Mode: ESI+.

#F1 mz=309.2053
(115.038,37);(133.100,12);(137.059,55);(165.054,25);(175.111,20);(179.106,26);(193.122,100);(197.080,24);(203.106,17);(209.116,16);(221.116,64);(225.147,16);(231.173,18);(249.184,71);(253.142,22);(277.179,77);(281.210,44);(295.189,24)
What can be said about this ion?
C18H29O4+; most likely C18H28O4 as [M+H]+. No structure assigned. RT 9.0 min.
Annotated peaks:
  295.189 C17H27O4+ loss of CH2
  281.210 C17H29O3+ loss of CO
  277.179 C17H25O3+ loss of CH4O
  253.142 C14H21O4+ loss of C4H8
  249.184 C16H25O2+ loss of C2H4O2
  231.173 C16H23O+ loss of C2H6O3
  225.147 C13H21O3+ loss of C5H8O
  221.116 C13H17O3+ loss of C5H12O
  209.116 C12H17O3+
  197.080 C10H13O4+
  193.122 C12H17O2+
  179.106 C11H15O2+
  175.111 C12H15O+
  165.054 C9H9O3+
  137.059 C8H9O2+
  133.100 C10H13+
  115.038 C5H7O3+

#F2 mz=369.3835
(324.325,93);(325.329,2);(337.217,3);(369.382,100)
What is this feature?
Likely Stearamidopropyl dimethylamine, CCCCCCCCCCCCCCCCCC(=O)NCCCN(C)C or a close isomer (C23H48N2O, [M+H]+). Likely class: Fatty Acyls. RT 9.5 min.
Annotated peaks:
  369.382 C23H49N2O+ precursor
  324.325 C21H42NO+ loss of C2H7N
Structure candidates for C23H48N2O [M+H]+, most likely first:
  Stearamidopropyl dimethylamine, CCCCCCCCCCCCCCCCCC(=O)NCCCN(C)C: 0.81
  none of these: 0.19

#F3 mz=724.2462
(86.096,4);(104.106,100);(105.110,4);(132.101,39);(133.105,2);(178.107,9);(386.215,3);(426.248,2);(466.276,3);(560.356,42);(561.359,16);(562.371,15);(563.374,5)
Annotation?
Low-mass fragments fit 132.101 C6H14NO2+, 104.106 C5H14NO+. Formula: undetermined. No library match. RT 9.0 min.

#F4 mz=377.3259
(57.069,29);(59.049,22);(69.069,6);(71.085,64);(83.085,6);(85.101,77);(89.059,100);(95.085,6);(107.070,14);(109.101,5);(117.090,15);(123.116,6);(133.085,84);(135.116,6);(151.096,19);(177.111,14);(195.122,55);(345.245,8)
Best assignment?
Tentatively 2-[2-[2-(2-tridecoxyethoxy)ethoxy]ethoxy]ethanol, CCCCCCCCCCCCCOCCOCCOCCOCCO or a related isomer (C21H44O5, [M+H]+). Likely class: Organooxygen compounds. RT 10.4 min.
Annotated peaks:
  195.122 C8H19O5+
  151.096 C6H15O4+
  135.116 C10H15+
  123.116 C9H15+
  117.090 C6H13O2+
  109.101 C8H13+
  107.070 C4H11O3+
  95.085 C7H11+
  85.101 C6H13+
  83.085 C6H11+
  71.085 C5H11+
  69.069 C5H9+
  59.049 C3H7O+
  57.069 C4H9+
Structure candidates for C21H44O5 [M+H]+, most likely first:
  2-[2-[2-(2-tridecoxyethoxy)ethoxy]ethoxy]ethanol, CCCCCCCCCCCCCOCCOCCOCCOCCO: 0.56
  none of these: 0.44

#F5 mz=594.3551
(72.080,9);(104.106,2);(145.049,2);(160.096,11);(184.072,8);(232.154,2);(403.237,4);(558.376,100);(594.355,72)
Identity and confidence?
Mass differences fit HCl to 558.376. Low-mass fragments fit 160.096 C7H14NO3+, 72.080 C4H10N+. Formula: undetermined. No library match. RT 9.5 min.

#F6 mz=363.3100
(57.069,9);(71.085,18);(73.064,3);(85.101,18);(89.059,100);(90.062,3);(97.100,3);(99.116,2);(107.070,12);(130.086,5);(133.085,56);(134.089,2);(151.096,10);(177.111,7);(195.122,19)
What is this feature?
Tentatively 3,6,9,12-Tetraoxatetracosan-1-ol, CCCCCCCCCCCCOCCOCCOCCOCCO or a related isomer (C20H42O5, [M+H]+). Likely class: Organooxygen compounds. RT 10.2 min.
Annotated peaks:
  195.122 C8H19O5+
  151.096 C6H15O4+
  107.070 C4H11O3+
  85.101 C6H13+
  71.085 C5H11+
  57.069 C4H9+
Structure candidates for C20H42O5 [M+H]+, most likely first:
  3,6,9,12-Tetraoxatetracosan-1-ol, CCCCCCCCCCCCOCCOCCOCCOCCO: 0.56
  none of these: 0.44

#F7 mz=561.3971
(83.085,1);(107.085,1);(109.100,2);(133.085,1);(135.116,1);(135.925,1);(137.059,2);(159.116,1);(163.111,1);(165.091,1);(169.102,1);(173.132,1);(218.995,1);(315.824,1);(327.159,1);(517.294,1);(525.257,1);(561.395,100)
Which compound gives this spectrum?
C28H58NaO9+; most likely C28H58O9 as [M+Na]+. No structure assigned. This ion alone may not settle the call. RT 10.1 min.
Annotated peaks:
  561.395 C28H58NaO9+ precursor
  173.132 C13H17+
  165.091 C10H13O2+
  163.111 C11H15O+
  159.116 C12H15+
  137.059 C8H9O2+
  135.116 C10H15+
  133.085 C6H13O3+
  109.100 C8H13+
  107.085 C8H11+
  83.085 C6H11+

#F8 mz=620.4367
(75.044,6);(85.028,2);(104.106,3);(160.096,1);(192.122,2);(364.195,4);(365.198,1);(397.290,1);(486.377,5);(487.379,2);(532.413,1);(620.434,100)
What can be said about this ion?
Best ion formula, uncertain: C32H62NO10+. A better scan would help confirm this. RT 9.7 min.
Annotated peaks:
  620.434 C32H62NO10+ precursor
  486.377 C27H52NO6+
  364.195 C16H30NO8+
  192.122 C8H18NO4+
  160.096 C7H14NO3+
  85.028 C4H5O2+
  75.044 C3H7O2+

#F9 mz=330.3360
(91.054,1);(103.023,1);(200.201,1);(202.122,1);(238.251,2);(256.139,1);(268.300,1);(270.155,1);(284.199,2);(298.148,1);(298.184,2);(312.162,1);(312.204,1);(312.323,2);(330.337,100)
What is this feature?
Best ion formula, uncertain: C20H44NO2+. RT 9.0 min.

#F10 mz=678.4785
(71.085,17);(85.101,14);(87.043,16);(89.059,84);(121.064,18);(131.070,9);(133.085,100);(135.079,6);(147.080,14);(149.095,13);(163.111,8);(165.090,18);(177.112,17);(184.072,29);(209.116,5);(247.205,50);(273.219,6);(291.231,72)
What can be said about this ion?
Tentatively CCCCCCCCCc1ccc(OCCOCCOCCOCCOCCOCCOCCOCCOCCOCCO)cc1 or a related isomer (C35H64O11, [M+NH4]+). RT 9.9 min.
Annotated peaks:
  291.231 C19H31O2+
  273.219 C19H29O+
  247.205 C17H27O+
  209.116 C12H17O3+
  184.072 C9H12O4+•
  177.112 C8H17O4+
  165.090 C10H13O2+
  163.111 C11H15O+
  149.095 C10H13O+
  147.080 C10H11O+
  135.079 C9H11O+
  133.085 C6H13O3+
  131.070 C6H11O3+
  121.064 C8H9O+
  89.059 C4H9O2+
  87.043 C4H7O2+
  85.101 C6H13+
  71.085 C5H11+
Structure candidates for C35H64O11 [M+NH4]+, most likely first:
  CCCCCCCCCc1ccc(OCCOCCOCCOCCOCCOCCOCCOCCOCCOCCO)cc1: 0.17
  CCCCCCC(C)(C)c1ccc(OCCOCCOCCOCCOCCOCCOCCOCCOCCOCCO)cc1: 0.14
  CC(C)CC(C)CC(C)c1ccc(OCCOCCOCCOCCOCCOCCOCCOCCOCCOCCO)cc1: 0.06
  none of these: 0.63

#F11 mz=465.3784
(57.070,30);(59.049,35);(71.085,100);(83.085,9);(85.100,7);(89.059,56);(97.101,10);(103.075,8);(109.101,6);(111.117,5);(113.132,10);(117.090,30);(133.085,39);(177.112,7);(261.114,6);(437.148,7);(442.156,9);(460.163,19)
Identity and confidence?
Tentatively CCCCCCCCCCCCCOCCOCCOCCOCCOCCOCCO or a related isomer (C25H52O7, [M+H]+). Likely class: Organooxygen compounds. RT 10.3 min.
Annotated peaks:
  117.090 C6H13O2+
  113.132 C8H17+
  111.117 C8H15+
  109.101 C8H13+
  103.075 C5H11O2+
  97.101 C7H13+
  85.100 C6H13+
  83.085 C6H11+
  71.085 C5H11+
  59.049 C3H7O+
  57.070 C4H9+
Structure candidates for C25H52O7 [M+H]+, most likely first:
  CCCCCCCCCCCCCOCCOCCOCCOCCOCCOCCO: 0.20
  CCCCCCCCCCCCOCC(C)OCCOCCOCCOCCOCCO (in silico): 0.04
  none of these: 0.76

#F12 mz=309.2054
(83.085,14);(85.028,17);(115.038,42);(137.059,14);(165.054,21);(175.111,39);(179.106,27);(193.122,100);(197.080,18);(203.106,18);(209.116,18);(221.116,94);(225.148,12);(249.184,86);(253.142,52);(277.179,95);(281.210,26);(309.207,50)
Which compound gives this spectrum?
C18H29O4+; most likely C18H28O4 as [M+H]+. No structure assigned. RT 9.3 min.
Annotated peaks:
  309.207 C18H29O4+ precursor
  281.210 C17H29O3+ loss of CO
  277.179 C17H25O3+ loss of CH4O
  253.142 C14H21O4+ loss of C4H8
  249.184 C16H25O2+ loss of C2H4O2
  225.148 C13H21O3+ loss of C5H8O
  221.116 C13H17O3+ loss of C5H12O
  209.116 C12H17O3+
  197.080 C10H13O4+
  193.122 C12H17O2+
  179.106 C11H15O2+
  175.111 C12H15O+
  165.054 C9H9O3+
  137.059 C8H9O2+
  115.038 C5H7O3+
  85.028 C4H5O2+
  83.085 C6H11+

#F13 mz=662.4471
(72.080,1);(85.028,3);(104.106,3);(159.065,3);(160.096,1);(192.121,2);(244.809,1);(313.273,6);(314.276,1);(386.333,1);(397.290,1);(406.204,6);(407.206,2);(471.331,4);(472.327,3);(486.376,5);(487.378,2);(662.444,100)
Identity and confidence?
Low-mass fragments fit 160.096 C7H14NO3+, 159.065 C7H11O4+, 104.106 C5H14NO+, 85.028 C4H5O2+, 72.080 C4H10N+. Formula: undetermined. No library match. RT 9.4 min.

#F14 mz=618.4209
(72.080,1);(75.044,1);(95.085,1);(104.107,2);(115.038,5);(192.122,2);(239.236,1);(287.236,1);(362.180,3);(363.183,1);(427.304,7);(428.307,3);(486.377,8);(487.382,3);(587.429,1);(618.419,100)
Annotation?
Mass differences fit C5H8O4 to 486.377. Low-mass fragments fit 115.038 C5H7O3+, 104.107 C5H14NO+, 95.085 C7H11+, 75.044 C3H7O2+, 72.080 C4H10N+. Formula: undetermined. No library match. RT 9.7 min.

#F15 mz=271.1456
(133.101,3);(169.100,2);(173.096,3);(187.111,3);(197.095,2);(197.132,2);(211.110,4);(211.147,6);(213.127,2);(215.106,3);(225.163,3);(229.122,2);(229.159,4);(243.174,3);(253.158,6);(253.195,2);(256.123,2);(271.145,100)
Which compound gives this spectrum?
Probably not a sample metabolite as such: calcium adduct ion, CaC12H25NO3+. RT 9.7 min.

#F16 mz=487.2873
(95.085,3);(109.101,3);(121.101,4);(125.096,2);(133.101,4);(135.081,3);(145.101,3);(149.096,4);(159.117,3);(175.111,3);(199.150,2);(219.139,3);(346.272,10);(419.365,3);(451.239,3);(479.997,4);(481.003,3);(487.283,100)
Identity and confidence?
Low-mass fragments fit 133.101 C10H13+, 109.101 C8H13+, 95.085 C7H11+. Formula: undetermined. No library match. RT 9.1 min.

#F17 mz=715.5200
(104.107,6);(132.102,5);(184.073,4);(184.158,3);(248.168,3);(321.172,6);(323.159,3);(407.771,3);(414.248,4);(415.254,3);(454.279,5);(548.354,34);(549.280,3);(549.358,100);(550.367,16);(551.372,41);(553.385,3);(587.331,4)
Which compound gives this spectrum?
The ion is C36H75O13+. A better scan would help confirm this. Some main peaks are unassigned, so the spectrum may be mixed. RT 9.0 min.

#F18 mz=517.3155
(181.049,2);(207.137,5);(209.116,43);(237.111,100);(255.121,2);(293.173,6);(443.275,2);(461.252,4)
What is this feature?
C30H45O7+; most likely C30H44O7 as [M+H]+. No structure assigned. RT 10.5 min.
Annotated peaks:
  461.252 C26H37O7+ loss of C4H8
  293.173 C17H25O4+
  237.111 C13H17O4+
  209.116 C12H17O3+
  207.137 C13H19O2+

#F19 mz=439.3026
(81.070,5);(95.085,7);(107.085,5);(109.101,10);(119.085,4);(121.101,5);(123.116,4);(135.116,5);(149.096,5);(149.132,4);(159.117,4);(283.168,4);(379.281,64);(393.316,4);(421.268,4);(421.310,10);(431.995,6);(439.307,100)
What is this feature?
Mass differences fit C2H4O2 to 379.281. Low-mass fragments fit 149.132 C11H17+, 149.096 C10H13O+, 135.116 C10H15+, 123.116 C9H15+, 121.101 C9H13+, 119.085 C9H11+, 109.101 C8H13+, 107.085 C8H11+, 95.085 C7H11+, 81.070 C6H9+. Tentative formulas, best first: C23H44NaO6+ 0.08. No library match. RT 10.2 min.

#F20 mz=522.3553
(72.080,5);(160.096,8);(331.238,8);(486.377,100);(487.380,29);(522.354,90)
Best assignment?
Mass differences fit HCl to 486.377. Low-mass fragments fit 160.096 C7H14NO3+, 72.080 C4H10N+. Formula: undetermined. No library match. RT 9.8 min.

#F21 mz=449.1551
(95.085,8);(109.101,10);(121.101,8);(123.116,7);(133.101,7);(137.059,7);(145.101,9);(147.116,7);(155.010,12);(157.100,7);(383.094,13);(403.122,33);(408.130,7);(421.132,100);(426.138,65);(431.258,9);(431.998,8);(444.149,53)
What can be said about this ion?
Low-mass fragments fit 157.100 C12H13+, 147.116 C11H15+, 145.101 C11H13+, 137.059 C8H9O2+, 133.101 C10H13+, 123.116 C9H15+, 121.101 C9H13+, 109.101 C8H13+, 95.085 C7H11+. Formula: undetermined. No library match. RT 9.7 min.

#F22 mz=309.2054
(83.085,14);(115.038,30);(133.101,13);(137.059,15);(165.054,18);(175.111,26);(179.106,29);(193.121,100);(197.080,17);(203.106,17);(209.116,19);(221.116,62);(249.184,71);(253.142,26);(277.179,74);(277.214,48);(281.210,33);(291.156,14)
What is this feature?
C18H29O4+; most likely C18H28O4 as [M+H]+. No structure assigned. RT 10.0 min.
Annotated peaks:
  281.210 C17H29O3+ loss of CO
  277.179 C17H25O3+ loss of CH4O
  253.142 C14H21O4+ loss of C4H8
  249.184 C16H25O2+ loss of C2H4O2
  221.116 C13H17O3+ loss of C5H12O
  209.116 C12H17O3+
  197.080 C10H13O4+
  193.121 C12H17O2+
  179.106 C11H15O2+
  175.111 C12H15O+
  165.054 C9H9O3+
  137.059 C8H9O2+
  133.101 C10H13+
  115.038 C5H7O3+
  83.085 C6H11+

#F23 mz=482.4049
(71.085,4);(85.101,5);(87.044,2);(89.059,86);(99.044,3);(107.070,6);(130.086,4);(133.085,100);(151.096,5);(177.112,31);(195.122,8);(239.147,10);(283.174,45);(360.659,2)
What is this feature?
C25H56NO7+; most likely C25H52O7 as [M+NH4]+. No structure assigned. Likely class: Organooxygen compounds. RT 10.4 min.
Annotated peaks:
  283.174 C12H27O7+
  239.147 C10H23O6+
  195.122 C8H19O5+
  151.096 C6H15O4+
  107.070 C4H11O3+
  85.101 C6H13+
  71.085 C5H11+
Structure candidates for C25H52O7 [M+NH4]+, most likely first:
  CCCCCCCCCCCCCOCCOCCOCCOCCOCCOCCO: 0.27
  CCCCCCCCCCCC(C)OCCOCCOCCOCCOCCOCCO (in silico): 0.08
  none of these: 0.65

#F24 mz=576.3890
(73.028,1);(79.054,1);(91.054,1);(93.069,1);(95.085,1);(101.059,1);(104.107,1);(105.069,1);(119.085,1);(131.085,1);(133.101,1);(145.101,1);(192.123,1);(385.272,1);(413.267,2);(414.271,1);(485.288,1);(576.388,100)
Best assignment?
Best ion formula, uncertain: C33H54NO7+. RT 9.1 min.
Annotated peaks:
  576.388 C33H54NO7+ precursor
  413.267 C26H37O4+
  385.272 C25H37O3+
  192.123 C8H18NO4+
  145.101 C11H13+
  133.101 C10H13+
  131.085 C10H11+
  119.085 C9H11+
  105.069 C8H9+
  104.107 C5H14NO+
  101.059 C5H9O2+
  95.085 C7H11+
  93.069 C7H9+
  91.054 C7H7+
  79.054 C6H7+
  73.028 C3H5O2+

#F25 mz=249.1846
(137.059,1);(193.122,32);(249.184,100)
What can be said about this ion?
Likely 3',5'-Bis(tert-butyl)-4'-hydroxyacetophenone, CC(=O)c1cc(C(C)(C)C)c(O)c(C(C)(C)C)c1 (C16H24O2, [M+H]+). RT 9.4 min.
Annotated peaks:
  249.184 C16H25O2+ precursor
  193.122 C12H17O2+ loss of C4H8
Structure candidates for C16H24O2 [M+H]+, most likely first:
  3',5'-Bis(tert-butyl)-4'-hydroxyacetophenone, CC(=O)c1cc(C(C)(C)C)c(O)c(C(C)(C)C)c1: 0.75
  1-(3,5-ditert-butyl-2-hydroxyphenyl)ethanone, CC(=O)c1cc(C(C)(C)C)cc(C(C)(C)C)c1O: 0.03
  7-tert-butyl-2,2,8-trimethyl-3,4-dihydrochromen-6-ol, Cc1c2c(cc(O)c1C(C)(C)C)CCC(C)(C)O2: 0.03
  none of these: 0.19

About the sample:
Source given for the study: environmental samples
Mass spectrometer: LTQ Orbitrap Elite
Preparation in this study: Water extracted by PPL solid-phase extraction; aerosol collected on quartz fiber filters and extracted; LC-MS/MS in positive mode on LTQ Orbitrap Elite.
Sample metadata: material: seawater or river water; setting: surf zone; latitude and longitude as deposited: 32.58 N, 117.13 W; site: Imperial Beach; extract: PPL solid-phase extraction; method: LC-MS/MS positive mode, LTQ Orbitrap Elite
Study: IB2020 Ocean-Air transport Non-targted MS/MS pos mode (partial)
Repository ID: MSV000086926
